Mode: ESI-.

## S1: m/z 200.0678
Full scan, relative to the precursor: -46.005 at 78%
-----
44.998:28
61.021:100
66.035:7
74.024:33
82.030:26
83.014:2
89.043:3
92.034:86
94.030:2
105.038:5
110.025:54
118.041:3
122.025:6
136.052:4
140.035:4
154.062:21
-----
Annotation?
Neutral losses: CH2O2 to 154.062. Eluted at 1.1 min. Energy setting: 40.

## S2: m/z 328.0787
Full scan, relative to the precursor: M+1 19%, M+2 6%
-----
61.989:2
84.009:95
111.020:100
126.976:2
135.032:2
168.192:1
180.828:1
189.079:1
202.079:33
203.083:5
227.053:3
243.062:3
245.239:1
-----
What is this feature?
Not annotated. Eluted at 1.1 min. Energy setting: 40.

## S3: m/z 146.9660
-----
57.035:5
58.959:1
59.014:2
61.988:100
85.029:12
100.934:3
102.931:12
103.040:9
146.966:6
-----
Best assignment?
Unknown. The spectrum may be mixed. Eluted at 1.0 min. Energy setting: 40.

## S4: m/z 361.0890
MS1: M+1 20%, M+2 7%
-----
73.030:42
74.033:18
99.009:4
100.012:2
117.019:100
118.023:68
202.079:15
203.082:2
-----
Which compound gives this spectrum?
No confident match or formula. Eluted at 1.1 min. Energy setting: 40.

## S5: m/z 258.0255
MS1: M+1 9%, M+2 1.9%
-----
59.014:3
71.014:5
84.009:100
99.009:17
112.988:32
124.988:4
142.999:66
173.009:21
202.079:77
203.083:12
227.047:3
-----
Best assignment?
Best ion formula, uncertain: C9H8NO8-. Eluted at 1.1 min. Energy setting: 40.
Annotated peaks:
m/z 173.009 C6H5O6- loss of C3H3NO2
m/z 142.999 C5H3O5-
m/z 112.988 C4HO4-
m/z 99.009 C4H3O3-
m/z 84.009 C3H2NO2-
m/z 71.014 C3H3O2-

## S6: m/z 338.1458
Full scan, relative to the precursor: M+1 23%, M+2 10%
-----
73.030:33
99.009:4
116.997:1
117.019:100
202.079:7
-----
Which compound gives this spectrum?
Candidate ion formulas, none certain: C13H24NO9-, score 0.90. Under C13H24NO9-: main product ions: 117.019 C4H5O4-, 99.009 C4H3O3-, 73.030 C3H5O2-. Eluted at 1.1 min. Energy setting: 40.

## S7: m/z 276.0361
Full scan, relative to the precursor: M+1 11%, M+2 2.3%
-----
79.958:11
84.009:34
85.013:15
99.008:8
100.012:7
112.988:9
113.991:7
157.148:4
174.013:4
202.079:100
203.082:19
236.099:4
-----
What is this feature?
Unknown. Eluted at 1.1 min. Energy setting: 40.

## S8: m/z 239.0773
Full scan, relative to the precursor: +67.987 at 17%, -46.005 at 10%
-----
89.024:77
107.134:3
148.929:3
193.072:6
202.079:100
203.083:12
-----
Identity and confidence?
Best ion formula, uncertain: C8H15O8-. Some main peaks are unassigned, so the spectrum may be mixed. Eluted at 1.1 min. Energy setting: 40.

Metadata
MS platform: Thermo Orbitrap Exploris 240
Study design: Gastrolobium bilobum plants were studied to find the biosynthetic pathway leading to fluoroacetate. Plants were grown with or without sodium fluoride or fed 13C-labelled precursors, and different tissues were extracted and analysed by untargeted HILIC LC-MS.
Preparation in this study: Frozen ground tissue extracted with biphasic MTBE/water/acetonitrile; aqueous phase analysed by HILIC ( BEH) on Orbitrap Exploris 240, negative mode; MS/MS on pooled samples.
Run type: pooled QC
Sample metadata: material: Plant; treatment factor: No Treatment; chromatography: HILIC; Acquity BEH (50 mm length × 2.1 mm i.d. 1.7 µm particle size)
Study: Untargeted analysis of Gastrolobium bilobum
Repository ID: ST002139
